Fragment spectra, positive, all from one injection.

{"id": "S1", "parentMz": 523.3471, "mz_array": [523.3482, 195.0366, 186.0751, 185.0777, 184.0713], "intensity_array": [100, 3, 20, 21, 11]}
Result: Ion formula probably C25H52N2O7P+. This scan alone may not settle the call. tR 78 s.

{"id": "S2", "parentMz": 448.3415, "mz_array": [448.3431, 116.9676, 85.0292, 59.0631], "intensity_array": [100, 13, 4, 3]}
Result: Ion formula probably C27H46NO4+. tR 79 s.

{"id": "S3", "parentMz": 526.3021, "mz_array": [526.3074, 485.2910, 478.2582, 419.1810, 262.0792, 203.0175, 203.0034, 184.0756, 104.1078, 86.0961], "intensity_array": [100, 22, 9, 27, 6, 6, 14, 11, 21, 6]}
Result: By mass alone: 104.1078 C5H14NO+, 86.0961 C5H12N+. tR 102 s.

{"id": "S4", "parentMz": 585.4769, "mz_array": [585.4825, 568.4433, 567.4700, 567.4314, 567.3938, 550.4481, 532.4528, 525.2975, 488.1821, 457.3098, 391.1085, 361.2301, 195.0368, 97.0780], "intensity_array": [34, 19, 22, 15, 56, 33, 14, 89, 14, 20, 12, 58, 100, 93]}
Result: Mass differences fit H2O to 567.4700. tR 128 s.

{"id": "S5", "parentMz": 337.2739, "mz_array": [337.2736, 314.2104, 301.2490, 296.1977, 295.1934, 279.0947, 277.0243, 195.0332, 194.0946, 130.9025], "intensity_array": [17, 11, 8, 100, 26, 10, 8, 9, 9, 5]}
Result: Ion formula probably C21H37O3+. Possibly formed in the source. Some main peaks are unassigned, so the spectrum may be mixed. tR 141 s.

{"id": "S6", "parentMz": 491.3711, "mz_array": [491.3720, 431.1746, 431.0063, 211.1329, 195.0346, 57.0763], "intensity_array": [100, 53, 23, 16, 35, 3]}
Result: Ion formula probably C30H51O5+. tR 142 s.

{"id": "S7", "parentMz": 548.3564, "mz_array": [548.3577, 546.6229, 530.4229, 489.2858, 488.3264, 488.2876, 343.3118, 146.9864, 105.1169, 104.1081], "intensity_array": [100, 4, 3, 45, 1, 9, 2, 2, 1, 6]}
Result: Ion formula probably C26H54NNaO7P+. The selected precursor is its M+2 isotope peak. tR 147 s.

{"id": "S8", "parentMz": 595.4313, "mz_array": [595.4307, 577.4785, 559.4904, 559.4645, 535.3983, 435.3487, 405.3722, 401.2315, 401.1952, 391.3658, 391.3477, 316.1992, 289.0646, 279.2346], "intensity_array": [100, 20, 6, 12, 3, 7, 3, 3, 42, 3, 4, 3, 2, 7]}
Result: Ion formula probably C36H60NaO5+. This ion alone may not settle the call. tR 155 s.

{"id": "S9", "parentMz": 594.5040, "mz_array": [594.5050, 577.4796, 576.4969, 576.4660, 559.4729, 541.4554, 523.4578, 477.3908, 449.3614, 425.3282, 405.3724, 279.2314, 265.2190, 173.1366], "intensity_array": [15, 53, 4, 3, 100, 23, 11, 9, 3, 3, 8, 6, 7, 3], "ion": ["C36H68NO5+ (precursor)", "", "", "", "C36H63O4+ (H2O + NH3 lost)", "", "", "", "", "", "C27H49O2+", "C18H31O2+", "", ""]}
Result: Ion C36H68NO5+, likely [M+NH4]+ of C36H64O5; structure open. (p = 0.86). tR 203 s.

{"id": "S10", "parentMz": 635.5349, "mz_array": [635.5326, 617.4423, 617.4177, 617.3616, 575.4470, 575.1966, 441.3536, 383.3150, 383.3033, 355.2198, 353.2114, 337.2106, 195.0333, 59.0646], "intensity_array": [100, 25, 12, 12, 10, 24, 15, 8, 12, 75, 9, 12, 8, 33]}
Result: Ion formula probably C38H71N2O5+. This ion alone may not settle the call. tR 204 s.

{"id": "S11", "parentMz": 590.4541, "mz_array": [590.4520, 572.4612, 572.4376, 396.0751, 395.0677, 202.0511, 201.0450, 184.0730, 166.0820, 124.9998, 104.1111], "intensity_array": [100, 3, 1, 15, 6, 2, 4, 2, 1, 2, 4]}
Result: Ion formula probably C32H65NO6P+. This scan alone may not settle the call. tR 247 s.

{"id": "S12", "parentMz": 792.5514, "mz_array": [792.5531, 774.5320, 753.5303, 752.5347, 733.4769, 733.4275, 693.4604, 651.5297, 609.4903, 598.1799, 490.2906, 431.2145, 409.1834, 184.0732], "intensity_array": [100, 1, 2, 1, 2, 12, 1, 2, 1, 1, 5, 1, 2, 17], "ion": ["C45H79NO8P+ (precursor)", "", "C42H76NO8P+•", "", "", "", "", "", "C40H65O4+", "", "", "", "", "C5H15NO4P+"]}
Result: Ion formula probably C45H79NO8P+. (p = 0.83). tR 334 s.

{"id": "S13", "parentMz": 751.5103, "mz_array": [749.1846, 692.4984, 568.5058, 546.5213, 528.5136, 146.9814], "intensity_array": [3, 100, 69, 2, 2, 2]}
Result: Ion formula probably C42H73NO8P+. The selected precursor is its M+1 isotope peak. tR 358 s.

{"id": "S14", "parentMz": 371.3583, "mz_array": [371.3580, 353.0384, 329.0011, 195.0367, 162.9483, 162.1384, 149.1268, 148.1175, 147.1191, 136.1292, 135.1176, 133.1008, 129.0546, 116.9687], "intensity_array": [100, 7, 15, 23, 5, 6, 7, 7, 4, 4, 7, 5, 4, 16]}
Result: By mass alone: 135.1176 C10H15+, 133.1008 C10H13+, 129.0546 C6H9O3+. tR 360 s.

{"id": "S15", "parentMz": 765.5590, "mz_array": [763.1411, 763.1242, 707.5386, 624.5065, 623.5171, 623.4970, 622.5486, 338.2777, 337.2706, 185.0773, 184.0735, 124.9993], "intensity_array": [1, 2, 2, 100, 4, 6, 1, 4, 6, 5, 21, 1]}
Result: Tentatively the lipid PC O-36:6 (C44H78NO7P, [M+H]+). The selected precursor is its M+1 isotope peak. (p = 0.58). tR 361 s.

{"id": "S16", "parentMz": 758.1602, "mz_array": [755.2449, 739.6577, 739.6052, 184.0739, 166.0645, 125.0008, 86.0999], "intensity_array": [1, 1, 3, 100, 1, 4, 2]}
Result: Unassigned. tR 400 s.

{"id": "S17", "parentMz": 750.5664, "mz_array": [732.5263, 609.5250, 603.5323, 482.2599, 392.2920, 390.2761, 387.2900, 364.2589, 361.2741, 359.2570, 267.2643, 201.1635, 184.0721, 133.1022], "intensity_array": [7, 42, 100, 7, 26, 20, 44, 20, 42, 37, 4, 5, 26, 4], "ion": ["", "", "", "", "C20H43NO4P+", "C20H41NO4P+", "C25H39O3+", "", "C23H37O3+", "C23H35O3+", "", "C15H21+", "", ""]}
Result: Ion formula probably C40H81NO9P+. This scan alone may not settle the call. (p = 0.70). tR 419 s.

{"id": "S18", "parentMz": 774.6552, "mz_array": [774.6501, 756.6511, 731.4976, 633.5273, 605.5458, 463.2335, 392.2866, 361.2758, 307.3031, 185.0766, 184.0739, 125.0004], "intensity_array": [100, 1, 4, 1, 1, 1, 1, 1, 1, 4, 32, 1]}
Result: Tentatively the lipid SM 39:1;O2 (C44H89N2O6P, [M+H]+). The selected precursor is its M+1 isotope peak. (p = 0.55). tR 439 s.

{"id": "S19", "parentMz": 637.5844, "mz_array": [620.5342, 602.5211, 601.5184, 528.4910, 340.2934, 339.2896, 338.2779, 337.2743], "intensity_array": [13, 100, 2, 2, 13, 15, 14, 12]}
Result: Ion formula probably C39H77N2O4+. Some main peaks are unassigned, so the spectrum may be mixed. tR 464 s.

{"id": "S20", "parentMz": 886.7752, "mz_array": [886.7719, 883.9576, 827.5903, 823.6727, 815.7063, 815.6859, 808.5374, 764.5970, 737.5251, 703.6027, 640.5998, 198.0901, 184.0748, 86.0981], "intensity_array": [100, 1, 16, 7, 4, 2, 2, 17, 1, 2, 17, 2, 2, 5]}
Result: Ion formula probably C56H102NO6+. The selected precursor is its M+2 isotope peak. tR 480 s.

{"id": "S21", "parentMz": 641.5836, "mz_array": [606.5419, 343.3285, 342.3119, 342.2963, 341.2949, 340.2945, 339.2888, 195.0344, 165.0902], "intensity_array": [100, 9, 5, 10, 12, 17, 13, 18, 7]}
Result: Ion formula C41H78NaO3+; adduct and structure open. This ion alone may not settle the call. tR 486 s.

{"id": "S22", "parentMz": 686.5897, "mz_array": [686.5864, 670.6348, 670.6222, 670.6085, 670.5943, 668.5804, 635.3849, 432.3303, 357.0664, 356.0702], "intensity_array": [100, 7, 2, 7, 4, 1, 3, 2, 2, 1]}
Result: Likely inorganic or metal-containing ion. (p = 0.65). tR 516 s.

{"id": "S23", "parentMz": 706.5945, "mz_array": [706.5959, 689.5966, 573.4829, 547.4790, 461.3634, 454.2220, 435.3528, 433.3499, 433.3340, 409.3324, 407.3268, 385.3451, 261.2215, 243.2128], "intensity_array": [100, 5, 2, 27, 8, 4, 2, 2, 9, 7, 3, 6, 3, 3], "ion": ["C43H80NO6+ (precursor)", "C43H79NO5+•", "", "", "C29H49O4+", "", "", "", "", "C25H45O4+", "", "C27H45O+", "C18H29O+", ""]}
Result: Ion formula C43H80NO6+; adduct and structure open. Likely class: Glycerolipids. This scan alone may not settle the call. (p = 0.96). tR 519 s.

{"id": "S24", "parentMz": 886.7438, "mz_array": [886.7308, 880.7021, 851.7100, 833.6974, 599.5029, 598.4907, 597.4861, 595.4612, 591.5070, 589.4860, 589.4702, 573.4882, 571.4680, 184.0739], "intensity_array": [100, 7, 80, 5, 10, 6, 17, 5, 7, 6, 7, 16, 7, 8], "ion": ["", "", "C55H95O6+ (H2O + NH3 lost)", "", "C39H67O4+", "", "C39H65O4+", "", "", "C37H65O5+", "", "C37H65O4+", "", ""]}
Result: Ion formula probably C55H100NO7+. tR 527 s.

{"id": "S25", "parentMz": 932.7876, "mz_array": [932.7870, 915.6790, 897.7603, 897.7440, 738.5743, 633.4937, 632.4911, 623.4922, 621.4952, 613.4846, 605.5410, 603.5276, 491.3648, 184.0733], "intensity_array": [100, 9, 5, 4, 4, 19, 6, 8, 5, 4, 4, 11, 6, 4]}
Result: Ion formula C57H106NO8+; adduct and structure open. This scan alone may not settle the call. tR 543 s.

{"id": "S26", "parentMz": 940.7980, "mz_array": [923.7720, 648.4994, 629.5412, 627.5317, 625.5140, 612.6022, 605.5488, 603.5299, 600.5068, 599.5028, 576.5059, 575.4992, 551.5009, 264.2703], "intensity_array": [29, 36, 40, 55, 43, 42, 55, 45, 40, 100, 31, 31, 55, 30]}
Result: Mass differences fit NH3 to 923.7720. tR 607 s.

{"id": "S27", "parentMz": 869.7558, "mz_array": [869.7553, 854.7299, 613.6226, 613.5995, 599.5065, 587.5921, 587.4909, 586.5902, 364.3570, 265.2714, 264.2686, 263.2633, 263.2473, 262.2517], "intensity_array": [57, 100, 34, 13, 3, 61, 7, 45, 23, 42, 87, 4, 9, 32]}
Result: Ion formula probably C56H101O6+. This ion alone may not settle the call. tR 622 s.

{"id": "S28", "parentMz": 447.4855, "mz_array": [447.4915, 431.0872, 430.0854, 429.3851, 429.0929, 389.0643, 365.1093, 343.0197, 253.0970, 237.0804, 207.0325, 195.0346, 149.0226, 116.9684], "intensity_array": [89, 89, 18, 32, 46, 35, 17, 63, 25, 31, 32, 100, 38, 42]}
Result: Not annotated. tR 685 s.

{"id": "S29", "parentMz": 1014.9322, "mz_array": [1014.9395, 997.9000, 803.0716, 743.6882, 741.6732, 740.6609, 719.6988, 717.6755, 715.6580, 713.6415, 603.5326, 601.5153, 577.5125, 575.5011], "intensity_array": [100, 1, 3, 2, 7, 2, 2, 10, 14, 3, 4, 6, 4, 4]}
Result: Ion formula probably C65H122NO6+. tR 701 s.

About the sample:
Species named by the depositors: Homo sapiens/Rattus norvegicus
Method: QTOF positive mode
Data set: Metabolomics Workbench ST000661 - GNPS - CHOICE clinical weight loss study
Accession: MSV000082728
